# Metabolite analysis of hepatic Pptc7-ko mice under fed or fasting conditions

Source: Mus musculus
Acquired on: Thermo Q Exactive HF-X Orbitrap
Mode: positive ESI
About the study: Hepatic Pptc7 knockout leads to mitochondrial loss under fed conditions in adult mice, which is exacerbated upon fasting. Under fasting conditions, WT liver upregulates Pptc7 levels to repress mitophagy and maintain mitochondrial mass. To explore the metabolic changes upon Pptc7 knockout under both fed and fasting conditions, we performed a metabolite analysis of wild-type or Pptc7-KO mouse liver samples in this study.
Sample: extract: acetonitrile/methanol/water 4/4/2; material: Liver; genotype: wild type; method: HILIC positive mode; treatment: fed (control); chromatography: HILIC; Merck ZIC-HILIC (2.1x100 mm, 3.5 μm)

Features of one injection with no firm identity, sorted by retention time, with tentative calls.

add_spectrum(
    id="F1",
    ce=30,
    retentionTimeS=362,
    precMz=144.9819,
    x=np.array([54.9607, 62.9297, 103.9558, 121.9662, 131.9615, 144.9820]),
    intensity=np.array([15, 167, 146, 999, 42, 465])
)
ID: Reads as inorganic or metal-containing ion. Confidence 0.80.

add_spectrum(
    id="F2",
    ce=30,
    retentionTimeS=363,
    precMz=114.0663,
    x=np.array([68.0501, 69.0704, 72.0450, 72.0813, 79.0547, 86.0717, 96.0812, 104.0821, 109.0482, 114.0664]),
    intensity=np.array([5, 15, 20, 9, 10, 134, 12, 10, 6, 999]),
    assignment=["", "", "C3H6NO+ loss of CH2N2", "", "", "C3H8N3+ loss of CO", "", "", "", "C4H8N3O+ (precursor)"]
)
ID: Tentatively Creatinine, CN1CC(=O)NC1=N or a related isomer (C4H7N3O, [M+H]+). Confidence 0.54.
Chance of each structure: Creatinine, CN1CC(=O)NC1=N as [M+H]+, p=27% | Creatine, CN(CC(=O)O)C(=N)N as [M+H-H2O]+, p=7% | not listed, p=66%

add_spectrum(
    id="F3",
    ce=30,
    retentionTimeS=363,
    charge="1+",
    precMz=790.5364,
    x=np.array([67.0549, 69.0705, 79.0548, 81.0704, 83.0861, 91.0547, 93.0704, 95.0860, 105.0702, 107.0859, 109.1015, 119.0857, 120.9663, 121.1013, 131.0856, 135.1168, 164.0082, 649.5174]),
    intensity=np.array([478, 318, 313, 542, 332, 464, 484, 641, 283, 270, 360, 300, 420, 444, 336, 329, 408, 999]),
    assignment=["C5H7+", "C5H9+", "C6H7+", "C6H9+", "C6H11+", "C7H7+", "C7H9+", "C7H11+", "C8H9+", "C8H11+", "C8H13+", "C9H11+", "", "C9H13+", "C10H11+", "C10H15+", "", ""]
)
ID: The ion is C45H77NO8P+. Likely class: Glycerophospholipids. Confidence 0.97.

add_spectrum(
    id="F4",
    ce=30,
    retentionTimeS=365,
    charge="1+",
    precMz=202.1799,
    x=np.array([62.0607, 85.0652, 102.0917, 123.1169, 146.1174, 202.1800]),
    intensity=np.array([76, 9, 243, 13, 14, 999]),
    assignment=["C2H8NO+", "", "C5H12NO+", "C9H15+ loss of C2H9NO2", "C7H16NO2+ loss of C4H8", "C11H24NO2+ (precursor)"]
)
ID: [M+H]+ of C11H23NO2, probably 4-Hydroxy-1-(2-hydroxyethyl)-2,2,6,6-tetramethylpiperidine, CC1(C)CC(O)CC(C)(C)N1CCO. Confidence 0.78.
Chance of each structure for C11H23NO2 [M+H]+: 4-Hydroxy-1-(2-hydroxyethyl)-2,2,6,6-tetramethylpiperidine, CC1(C)CC(O)CC(C)(C)N1CCO, p=78% | 1-(2-hydroxyethyl)-2,2,5,6-tetramethylpiperidin-4-ol, CC1C(O)CC(C)(C)N(CCO)C1C, p=4% | 1-(2-hydroxyethyl)-2,2,5,5-tetramethylpiperidin-4-ol, CC1(C)CN(CCO)C(C)(C)CC1O, p=4% | not listed, p=14%

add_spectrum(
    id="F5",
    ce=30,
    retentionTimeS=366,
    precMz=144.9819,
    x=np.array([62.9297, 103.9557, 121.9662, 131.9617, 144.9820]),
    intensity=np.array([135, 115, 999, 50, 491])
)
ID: Reads as inorganic or metal-containing ion. Confidence 0.80.

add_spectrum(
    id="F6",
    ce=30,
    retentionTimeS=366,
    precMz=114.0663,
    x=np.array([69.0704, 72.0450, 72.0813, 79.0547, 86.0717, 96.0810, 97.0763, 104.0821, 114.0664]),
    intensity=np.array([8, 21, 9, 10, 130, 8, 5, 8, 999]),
    assignment=["", "C3H6NO+ loss of CH2N2", "", "", "C3H8N3+ loss of CO", "", "", "", "C4H8N3O+ (precursor)"]
)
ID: Tentatively Creatinine, CN1CC(=O)NC1=N or a related isomer (C4H7N3O, [M+H]+). Likely class: Carboxylic acids and derivatives. Confidence 0.54.
Chance of each structure: Creatinine, CN1CC(=O)NC1=N as [M+H]+, p=27% | Creatine, CN(CC(=O)O)C(=N)N as [M+H-H2O]+, p=7% | not listed, p=66%

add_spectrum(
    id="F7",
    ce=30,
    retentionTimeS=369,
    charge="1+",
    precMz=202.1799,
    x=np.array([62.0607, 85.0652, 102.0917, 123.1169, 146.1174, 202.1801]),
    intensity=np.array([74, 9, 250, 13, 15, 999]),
    assignment=["C2H8NO+", "", "C5H12NO+", "C9H15+ loss of C2H9NO2", "C7H16NO2+ loss of C4H8", "C11H24NO2+ (precursor)"]
)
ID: [M+H]+ of C11H23NO2, probably 4-Hydroxy-1-(2-hydroxyethyl)-2,2,6,6-tetramethylpiperidine, CC1(C)CC(O)CC(C)(C)N1CCO. Likely class: Piperidines. Confidence 0.78.
Chance of each structure for C11H23NO2 [M+H]+: 4-Hydroxy-1-(2-hydroxyethyl)-2,2,6,6-tetramethylpiperidine, CC1(C)CC(O)CC(C)(C)N1CCO, p=78% | 1-(2-hydroxyethyl)-2,2,5,6-tetramethylpiperidin-4-ol, CC1C(O)CC(C)(C)N(CCO)C1C, p=4% | 1-(2-hydroxyethyl)-2,2,5,5-tetramethylpiperidin-4-ol, CC1(C)CN(CCO)C(C)(C)CC1O, p=4% | not listed, p=14%

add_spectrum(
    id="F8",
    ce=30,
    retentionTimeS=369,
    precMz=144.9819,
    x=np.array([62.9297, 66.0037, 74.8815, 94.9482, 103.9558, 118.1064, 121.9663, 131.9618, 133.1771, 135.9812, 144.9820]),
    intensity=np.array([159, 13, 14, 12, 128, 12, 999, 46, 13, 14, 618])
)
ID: Reads as inorganic or metal-containing ion. Confidence 0.80.

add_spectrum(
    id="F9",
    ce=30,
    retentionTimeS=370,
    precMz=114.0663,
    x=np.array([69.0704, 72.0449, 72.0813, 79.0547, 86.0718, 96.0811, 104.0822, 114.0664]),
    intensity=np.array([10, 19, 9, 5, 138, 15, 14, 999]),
    assignment=["", "C3H6NO+ loss of CH2N2", "", "", "C3H8N3+ loss of CO", "", "", "C4H8N3O+ (precursor)"]
)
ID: Tentatively Creatinine, CN1CC(=O)NC1=N or a related isomer (C4H7N3O, [M+H]+). Confidence 0.54.
Chance of each structure: Creatinine, CN1CC(=O)NC1=N as [M+H]+, p=27% | Creatine, CN(CC(=O)O)C(=N)N as [M+H-H2O]+, p=7% | not listed, p=66%

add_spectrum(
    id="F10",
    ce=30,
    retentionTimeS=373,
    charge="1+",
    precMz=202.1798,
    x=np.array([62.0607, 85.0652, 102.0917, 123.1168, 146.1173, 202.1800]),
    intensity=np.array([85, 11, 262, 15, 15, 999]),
    assignment=["C2H8NO+", "C5H9O+", "C5H12NO+", "C9H15+ loss of C2H9NO2", "C7H16NO2+ loss of C4H8", "C11H24NO2+ (precursor)"]
)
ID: [M+H]+ of C11H23NO2, probably 4-Hydroxy-1-(2-hydroxyethyl)-2,2,6,6-tetramethylpiperidine, CC1(C)CC(O)CC(C)(C)N1CCO. Likely class: Piperidines. Confidence 0.78.
Chance of each structure for C11H23NO2 [M+H]+: 4-Hydroxy-1-(2-hydroxyethyl)-2,2,6,6-tetramethylpiperidine, CC1(C)CC(O)CC(C)(C)N1CCO, p=78% | 1-(2-hydroxyethyl)-2,2,5,6-tetramethylpiperidin-4-ol, CC1C(O)CC(C)(C)N(CCO)C1C, p=4% | 1-(2-hydroxyethyl)-2,2,5,5-tetramethylpiperidin-4-ol, CC1(C)CN(CCO)C(C)(C)CC1O, p=4% | not listed, p=14%

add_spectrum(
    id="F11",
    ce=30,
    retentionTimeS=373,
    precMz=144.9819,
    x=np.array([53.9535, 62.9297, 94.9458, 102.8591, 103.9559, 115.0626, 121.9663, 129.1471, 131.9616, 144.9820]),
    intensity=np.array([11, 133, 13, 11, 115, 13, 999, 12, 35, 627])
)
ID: Reads as inorganic or metal-containing ion. Confidence 0.80.

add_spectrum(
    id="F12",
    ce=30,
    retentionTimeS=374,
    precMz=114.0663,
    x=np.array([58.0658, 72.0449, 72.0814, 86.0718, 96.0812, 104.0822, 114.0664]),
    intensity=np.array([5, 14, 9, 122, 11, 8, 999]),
    assignment=["C3H8N+ loss of CN2O", "C3H6NO+ loss of CH2N2", "", "C3H8N3+ loss of CO", "", "", "C4H8N3O+ (precursor)"]
)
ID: Tentatively Creatinine, CN1CC(=O)NC1=N or a related isomer (C4H7N3O, [M+H]+). Likely class: Carboxylic acids and derivatives. Confidence 0.53.
Chance of each structure: Creatinine, CN1CC(=O)NC1=N as [M+H]+, p=27% | Creatine, CN(CC(=O)O)C(=N)N as [M+H-H2O]+, p=7% | not listed, p=66%

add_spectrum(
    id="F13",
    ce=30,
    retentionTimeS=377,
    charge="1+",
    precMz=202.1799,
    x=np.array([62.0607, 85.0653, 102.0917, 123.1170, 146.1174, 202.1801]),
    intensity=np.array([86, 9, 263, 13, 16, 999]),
    assignment=["C2H8NO+", "", "C5H12NO+", "C9H15+ loss of C2H9NO2", "C7H16NO2+ loss of C4H8", "C11H24NO2+ (precursor)"]
)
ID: [M+H]+ of C11H23NO2, probably 4-Hydroxy-1-(2-hydroxyethyl)-2,2,6,6-tetramethylpiperidine, CC1(C)CC(O)CC(C)(C)N1CCO. Likely class: Piperidines. Confidence 0.78.
Chance of each structure for C11H23NO2 [M+H]+: 4-Hydroxy-1-(2-hydroxyethyl)-2,2,6,6-tetramethylpiperidine, CC1(C)CC(O)CC(C)(C)N1CCO, p=78% | 1-(2-hydroxyethyl)-2,2,5,6-tetramethylpiperidin-4-ol, CC1C(O)CC(C)(C)N(CCO)C1C, p=4% | 1-(2-hydroxyethyl)-2,2,5,5-tetramethylpiperidin-4-ol, CC1(C)CN(CCO)C(C)(C)CC1O, p=4% | not listed, p=14%

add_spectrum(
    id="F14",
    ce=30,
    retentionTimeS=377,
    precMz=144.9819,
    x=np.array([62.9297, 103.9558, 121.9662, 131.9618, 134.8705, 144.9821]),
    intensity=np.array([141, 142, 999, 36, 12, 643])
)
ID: Reads as inorganic or metal-containing ion. Confidence 0.80.

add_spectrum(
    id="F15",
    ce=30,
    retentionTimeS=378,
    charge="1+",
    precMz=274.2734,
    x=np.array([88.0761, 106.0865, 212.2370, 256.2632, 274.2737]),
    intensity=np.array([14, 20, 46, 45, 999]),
    assignment=["C4H10NO+", "C4H12NO2+", "C14H30N+ loss of C2H6O2", "C16H34NO+ loss of H2O", "C16H36NO2+ (precursor)"]
)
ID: Likely formula C16H35NO2 ([M+H]+, ion C16H36NO2+). Confidence 0.76.
Chance of each structure for C16H35NO2 [M+H]+: Lauryldiethanolamine, CCCCCCCCCCCCN(CCO)CCO, p=32% | not listed, p=68%

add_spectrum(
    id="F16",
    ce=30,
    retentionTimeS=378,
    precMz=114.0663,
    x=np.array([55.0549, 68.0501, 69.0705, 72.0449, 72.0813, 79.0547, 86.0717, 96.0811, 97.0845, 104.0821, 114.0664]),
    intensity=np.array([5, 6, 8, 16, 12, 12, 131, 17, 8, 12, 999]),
    assignment=["", "", "", "C3H6NO+ loss of CH2N2", "", "", "C3H8N3+ loss of CO", "", "", "", "C4H8N3O+ (precursor)"]
)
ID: Tentatively Creatinine, CN1CC(=O)NC1=N or a related isomer (C4H7N3O, [M+H]+). Likely class: Carboxylic acids and derivatives. Confidence 0.53.
Chance of each structure: Creatinine, CN1CC(=O)NC1=N as [M+H]+, p=27% | Creatine, CN(CC(=O)O)C(=N)N as [M+H-H2O]+, p=7% | not listed, p=66%

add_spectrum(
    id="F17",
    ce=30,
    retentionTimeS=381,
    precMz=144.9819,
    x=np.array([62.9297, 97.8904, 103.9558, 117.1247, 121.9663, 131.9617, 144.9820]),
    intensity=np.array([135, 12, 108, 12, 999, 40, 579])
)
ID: Reads as inorganic or metal-containing ion. Confidence 0.80.

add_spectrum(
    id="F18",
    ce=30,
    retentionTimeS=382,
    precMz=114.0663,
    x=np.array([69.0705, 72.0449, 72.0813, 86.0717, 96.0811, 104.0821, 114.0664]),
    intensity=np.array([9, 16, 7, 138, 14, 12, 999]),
    assignment=["", "C3H6NO+ loss of CH2N2", "", "C3H8N3+ loss of CO", "", "", "C4H8N3O+ (precursor)"]
)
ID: Tentatively Creatinine, CN1CC(=O)NC1=N or a related isomer (C4H7N3O, [M+H]+). Likely class: Carboxylic acids and derivatives. Confidence 0.54.
Chance of each structure: Creatinine, CN1CC(=O)NC1=N as [M+H]+, p=27% | Creatine, CN(CC(=O)O)C(=N)N as [M+H-H2O]+, p=7% | not listed, p=66%

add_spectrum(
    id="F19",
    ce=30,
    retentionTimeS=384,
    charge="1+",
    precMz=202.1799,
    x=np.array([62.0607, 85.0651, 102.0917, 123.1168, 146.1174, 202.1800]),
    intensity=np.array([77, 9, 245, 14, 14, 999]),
    assignment=["C2H8NO+", "", "C5H12NO+", "C9H15+ loss of C2H9NO2", "C7H16NO2+ loss of C4H8", "C11H24NO2+ (precursor)"]
)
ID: [M+H]+ of C11H23NO2, probably 4-Hydroxy-1-(2-hydroxyethyl)-2,2,6,6-tetramethylpiperidine, CC1(C)CC(O)CC(C)(C)N1CCO. Likely class: Piperidines. Confidence 0.78.
Chance of each structure for C11H23NO2 [M+H]+: 4-Hydroxy-1-(2-hydroxyethyl)-2,2,6,6-tetramethylpiperidine, CC1(C)CC(O)CC(C)(C)N1CCO, p=78% | 1-(2-hydroxyethyl)-2,2,5,6-tetramethylpiperidin-4-ol, CC1C(O)CC(C)(C)N(CCO)C1C, p=4% | 1-(2-hydroxyethyl)-2,2,5,5-tetramethylpiperidin-4-ol, CC1(C)CN(CCO)C(C)(C)CC1O, p=4% | not listed, p=14%

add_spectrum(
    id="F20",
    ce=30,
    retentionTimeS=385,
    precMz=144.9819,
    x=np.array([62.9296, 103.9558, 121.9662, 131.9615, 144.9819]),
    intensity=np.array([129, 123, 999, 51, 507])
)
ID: Reads as inorganic or metal-containing ion. Confidence 0.80.

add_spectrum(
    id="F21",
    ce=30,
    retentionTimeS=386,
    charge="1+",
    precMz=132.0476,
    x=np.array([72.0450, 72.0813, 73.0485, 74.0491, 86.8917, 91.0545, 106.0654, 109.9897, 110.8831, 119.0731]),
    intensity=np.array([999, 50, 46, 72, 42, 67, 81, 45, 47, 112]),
    assignment=["C3H6NO+ loss of C2H4S", "C4H10N+ loss of COS", "", "", "", "", "", "", "", ""]
)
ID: Best ion formula, uncertain: C5H10NOS+. Confidence 0.60.

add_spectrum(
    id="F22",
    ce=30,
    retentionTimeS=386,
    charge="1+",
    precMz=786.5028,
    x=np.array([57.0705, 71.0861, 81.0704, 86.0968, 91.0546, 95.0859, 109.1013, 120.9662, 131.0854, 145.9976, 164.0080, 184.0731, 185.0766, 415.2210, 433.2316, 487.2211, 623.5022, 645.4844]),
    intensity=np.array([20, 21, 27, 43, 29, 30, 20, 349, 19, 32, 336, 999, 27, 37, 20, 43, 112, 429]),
    assignment=["", "", "", "C5H12N+", "", "", "", "", "", "", "C2H8NNaO4P+", "", "", "", "", "C25H37NaO6P+", "", ""]
)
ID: Best ion formula, uncertain: C43H74NNaO8P+. Confidence 0.77.

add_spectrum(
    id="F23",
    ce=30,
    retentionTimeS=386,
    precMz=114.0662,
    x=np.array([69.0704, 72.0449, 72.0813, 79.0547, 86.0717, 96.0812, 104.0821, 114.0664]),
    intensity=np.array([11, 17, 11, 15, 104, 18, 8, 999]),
    assignment=["", "C3H6NO+ loss of CH2N2", "", "", "C3H8N3+ loss of CO", "", "", "C4H8N3O+ (precursor)"]
)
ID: Tentatively Creatinine, CN1CC(=O)NC1=N or a related isomer (C4H7N3O, [M+H]+). Confidence 0.54.
Chance of each structure: Creatinine, CN1CC(=O)NC1=N as [M+H]+, p=27% | Creatine, CN(CC(=O)O)C(=N)N as [M+H-H2O]+, p=7% | not listed, p=66%

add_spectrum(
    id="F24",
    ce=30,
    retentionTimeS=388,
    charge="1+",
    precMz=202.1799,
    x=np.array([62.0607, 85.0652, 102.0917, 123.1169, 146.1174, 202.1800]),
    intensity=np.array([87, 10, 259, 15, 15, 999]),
    assignment=["C2H8NO+", "", "C5H12NO+", "C9H15+ loss of C2H9NO2", "C7H16NO2+ loss of C4H8", "C11H24NO2+ (precursor)"]
)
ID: [M+H]+ of C11H23NO2, probably 4-Hydroxy-1-(2-hydroxyethyl)-2,2,6,6-tetramethylpiperidine, CC1(C)CC(O)CC(C)(C)N1CCO. Confidence 0.78.
Chance of each structure for C11H23NO2 [M+H]+: 4-Hydroxy-1-(2-hydroxyethyl)-2,2,6,6-tetramethylpiperidine, CC1(C)CC(O)CC(C)(C)N1CCO, p=78% | 1-(2-hydroxyethyl)-2,2,5,6-tetramethylpiperidin-4-ol, CC1C(O)CC(C)(C)N(CCO)C1C, p=4% | 1-(2-hydroxyethyl)-2,2,5,5-tetramethylpiperidin-4-ol, CC1(C)CN(CCO)C(C)(C)CC1O, p=4% | not listed, p=14%

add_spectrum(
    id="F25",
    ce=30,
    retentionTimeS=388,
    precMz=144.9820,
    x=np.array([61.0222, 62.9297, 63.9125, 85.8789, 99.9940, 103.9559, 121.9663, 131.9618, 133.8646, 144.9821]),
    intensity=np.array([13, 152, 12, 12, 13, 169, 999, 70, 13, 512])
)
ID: Reads as inorganic or metal-containing ion. Confidence 0.80.
